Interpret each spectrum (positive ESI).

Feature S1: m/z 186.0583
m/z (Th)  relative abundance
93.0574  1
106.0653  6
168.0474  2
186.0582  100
Best ion formula, uncertain: C8H12NO2S+. This spectrum alone may not be enough to confirm it. Estimated probability 0.73. Retention 2.1 min. Energy setting: 30.
Peak formulas, by exact mass: 186.0582 = precursor; 168.0474 = C8H10NOS+ (H2O lost); 106.0653 = C7H8N+ (CH4O2S lost); 93.0574 = C6H7N+•

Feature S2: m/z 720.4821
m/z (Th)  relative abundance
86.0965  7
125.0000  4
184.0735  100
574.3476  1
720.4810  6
Best ion formula, uncertain: C37H71NO10P+. Likely class: Glycerophospholipids. Estimated probability 0.75. Retention 2.2 min. Energy setting: 30.
Peak formulas, by exact mass: 720.4810 = precursor; 184.0735 = C5H15NO4P+; 86.0965 = C5H12N+

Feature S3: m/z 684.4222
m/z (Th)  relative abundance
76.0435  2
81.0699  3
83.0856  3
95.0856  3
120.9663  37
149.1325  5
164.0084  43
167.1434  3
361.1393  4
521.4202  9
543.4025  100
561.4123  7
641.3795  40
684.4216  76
Best ion formula, uncertain: C34H64NNaO9P+. Retention 2.2 min. Energy setting: 30.
Peak formulas, by exact mass: 684.4216 = precursor; 641.3795 = C32H59NaO9P+ (C2H5N lost); 561.4123 = C32H58NaO6+; 543.4025 = C32H56NaO5+; 521.4202 = C32H57O5+; 361.1393 = C14H27NaO7P+; 164.0084 = C2H8NNaO4P+; 149.1325 = C11H17+

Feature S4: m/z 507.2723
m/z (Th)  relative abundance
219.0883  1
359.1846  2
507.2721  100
Composition C29H40NaO6+; not identified further. This scan alone may not settle the call. Estimated probability 0.93. Retention 2.2 min. Energy setting: 30.
Possible structures for C29H40O6 [M+Na]+ (probability): CCCc1ccc(C2OC(C(O)CO)C3OC(c4ccc(CCC)cc4)OC(CCC)C3O2)cc1, p=0.23; other, p=0.77
Peak formulas, by exact mass: 507.2721 = precursor; 359.1846 = C21H27O5+

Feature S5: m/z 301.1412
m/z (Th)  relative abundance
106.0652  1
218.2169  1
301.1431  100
Composition C16H22NaO4+; not identified further. This scan alone may not settle the call. Retention 2.1 min. Energy setting: 30.

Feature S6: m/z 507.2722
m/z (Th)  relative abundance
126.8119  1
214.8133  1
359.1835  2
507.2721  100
Composition C29H40NaO6+; not identified further. This scan alone may not settle the call. Retention 2.1 min. Energy setting: 30.

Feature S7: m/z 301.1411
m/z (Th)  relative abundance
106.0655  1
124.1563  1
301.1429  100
Composition C16H22NaO4+; not identified further. This scan alone may not settle the call. Retention 2.1 min. Energy setting: 30.

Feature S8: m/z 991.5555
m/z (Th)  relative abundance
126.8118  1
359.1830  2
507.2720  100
[2M+Na]+ of C29H40O6; best candidate, uncertain: CCCc1ccc(C2OC(C(O)CO)C3OC(c4ccc(CCC)cc4)OC(CCC)C3O2)cc1. Another ion of the same compound would help confirm this. Estimated probability 0.51. Retention 2.0 min. Energy setting: 30.
Peak formulas, by exact mass: 507.2720 = C29H40NaO6+

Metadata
Organism or sample type: Arabidopsis thaliana
MS platform: Thermo Q Exactive HF hybrid Orbitrap
Material: plant tissue
Method: lipidomics, CSH C18, positive mode
Data set: Arabidopsis Nit1 knockout metabolomics
Repository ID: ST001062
